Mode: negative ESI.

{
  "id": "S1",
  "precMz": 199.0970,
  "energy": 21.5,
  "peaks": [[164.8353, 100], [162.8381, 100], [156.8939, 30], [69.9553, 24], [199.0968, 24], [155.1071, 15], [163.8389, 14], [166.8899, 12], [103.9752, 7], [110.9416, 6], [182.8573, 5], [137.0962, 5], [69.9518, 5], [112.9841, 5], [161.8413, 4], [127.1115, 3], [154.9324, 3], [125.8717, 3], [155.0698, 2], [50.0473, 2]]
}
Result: Tentative composition C10H15O4-. Much of the strong signal is not assigned to this ion. The spectrum may be mixed. Retention time: 29.8 min.

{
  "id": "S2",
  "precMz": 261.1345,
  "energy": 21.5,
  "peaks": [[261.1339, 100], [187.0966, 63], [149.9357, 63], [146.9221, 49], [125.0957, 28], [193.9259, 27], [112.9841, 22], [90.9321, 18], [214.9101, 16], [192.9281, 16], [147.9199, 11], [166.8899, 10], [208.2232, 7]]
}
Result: Composition C12H21O6-; not identified further. Retention time: 26.4 min.

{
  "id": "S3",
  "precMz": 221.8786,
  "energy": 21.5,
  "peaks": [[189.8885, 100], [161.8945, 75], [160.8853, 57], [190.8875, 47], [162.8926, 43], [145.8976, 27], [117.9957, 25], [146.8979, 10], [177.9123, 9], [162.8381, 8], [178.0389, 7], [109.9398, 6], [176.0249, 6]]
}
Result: Likely inorganic or metal-containing ion. Retention time: 29.0 min.

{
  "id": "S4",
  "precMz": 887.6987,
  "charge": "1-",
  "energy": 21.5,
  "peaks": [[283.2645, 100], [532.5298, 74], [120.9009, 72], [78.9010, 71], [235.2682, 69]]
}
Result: [M+HCOO]- of C53H94O7; a weak lead is CCCCCCCCCCCCCCCCCC(=O)OCC1OC(OC2CCC3(C)C(=CCC4C3CCC3(C)C(C(C)CCC(CC)C(C)C)CCC43)C2)C(O)C(O)C1O or something close to it. Much of the strong signal is not assigned to this ion. Retention time: 25.9 min.

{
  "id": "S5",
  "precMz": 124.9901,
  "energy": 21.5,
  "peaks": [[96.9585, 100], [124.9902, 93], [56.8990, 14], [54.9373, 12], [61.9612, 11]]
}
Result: Likely inorganic or metal-containing ion. The spectrum may be mixed. Retention time: 26.2 min.

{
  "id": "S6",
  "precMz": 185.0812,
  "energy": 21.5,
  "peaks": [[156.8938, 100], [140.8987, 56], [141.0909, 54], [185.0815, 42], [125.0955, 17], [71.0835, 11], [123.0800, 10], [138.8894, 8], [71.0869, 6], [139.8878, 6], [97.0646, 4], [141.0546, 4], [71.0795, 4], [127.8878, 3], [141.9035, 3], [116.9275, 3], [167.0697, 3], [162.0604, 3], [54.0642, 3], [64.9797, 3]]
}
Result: Precursor loses CO2 to 141.0909. The spectrum may be mixed. Retention time: 26.6 min.

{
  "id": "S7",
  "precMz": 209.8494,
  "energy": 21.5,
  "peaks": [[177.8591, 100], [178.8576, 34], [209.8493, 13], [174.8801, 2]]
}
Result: Likely inorganic or metal-containing ion. Retention time: 29.6 min.

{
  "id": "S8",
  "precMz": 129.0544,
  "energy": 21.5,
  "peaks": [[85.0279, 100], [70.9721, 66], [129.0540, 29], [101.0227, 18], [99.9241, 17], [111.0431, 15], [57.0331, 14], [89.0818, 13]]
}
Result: Unassigned. The spectrum may be mixed. Retention time: 26.0 min.

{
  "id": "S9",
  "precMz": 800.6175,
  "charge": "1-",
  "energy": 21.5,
  "peaks": [[281.2485, 100, "C18H33O2-"], [800.6174, 53, "C45H87NO8P- precursor"], [339.3267, 30, "C22H43O2-"], [536.3754, 7], [281.2806, 3], [88.9601, 3], [281.2163, 3]]
}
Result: Tentative composition C45H87NO8P-. A better scan would help confirm this. Retention time: 23.1 min.

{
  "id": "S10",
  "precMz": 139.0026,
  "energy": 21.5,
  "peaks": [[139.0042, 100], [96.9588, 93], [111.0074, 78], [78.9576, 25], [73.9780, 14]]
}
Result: Likely formula C6H4O4 ([M-H]-, ion C6H3O4-). The spectrum may be mixed. Retention time: 29.0 min.

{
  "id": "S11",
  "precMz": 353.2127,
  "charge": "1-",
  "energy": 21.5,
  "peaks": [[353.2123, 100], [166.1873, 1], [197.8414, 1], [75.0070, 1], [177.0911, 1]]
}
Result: Tentative composition C23H29O3-. A better scan would help confirm this. Retention time: 29.4 min.

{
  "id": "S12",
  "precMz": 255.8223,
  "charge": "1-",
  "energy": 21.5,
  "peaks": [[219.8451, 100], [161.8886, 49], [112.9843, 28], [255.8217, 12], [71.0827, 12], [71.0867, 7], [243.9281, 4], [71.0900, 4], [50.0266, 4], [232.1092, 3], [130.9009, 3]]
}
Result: Precursor loses HCl to 219.8451. Retention time: 29.3 min.

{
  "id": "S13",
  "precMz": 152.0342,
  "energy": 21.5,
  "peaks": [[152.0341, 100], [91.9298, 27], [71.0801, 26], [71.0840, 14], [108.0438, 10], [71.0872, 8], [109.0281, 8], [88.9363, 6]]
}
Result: Precursor loses HNCO to 109.0281, CO2 to 108.0438. Retention time: 18.3 min.

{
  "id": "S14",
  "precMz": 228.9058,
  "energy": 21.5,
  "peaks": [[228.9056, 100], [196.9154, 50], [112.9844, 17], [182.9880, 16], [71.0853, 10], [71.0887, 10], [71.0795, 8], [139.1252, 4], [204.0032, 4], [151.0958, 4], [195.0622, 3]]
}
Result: Likely inorganic or metal-containing ion. The spectrum may be mixed. Retention time: 29.4 min.

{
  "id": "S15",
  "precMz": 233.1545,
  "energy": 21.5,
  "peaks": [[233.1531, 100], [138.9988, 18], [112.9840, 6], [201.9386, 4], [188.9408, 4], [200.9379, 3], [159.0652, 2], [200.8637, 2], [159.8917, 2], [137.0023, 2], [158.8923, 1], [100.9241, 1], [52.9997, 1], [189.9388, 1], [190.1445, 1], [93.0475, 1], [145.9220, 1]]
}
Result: Tentative composition C15H21O2-. This ion alone may not settle the call. Retention time: 28.1 min.

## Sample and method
Organism: Solanum lycopersicum
Mass spectrometer: Thermo Q Exactive Plus Orbitrap
Method: C30 reversed phase, negative mode
Strain: Moneymaker
Material: roots
Treatment: control (no waterlogging)
Extract: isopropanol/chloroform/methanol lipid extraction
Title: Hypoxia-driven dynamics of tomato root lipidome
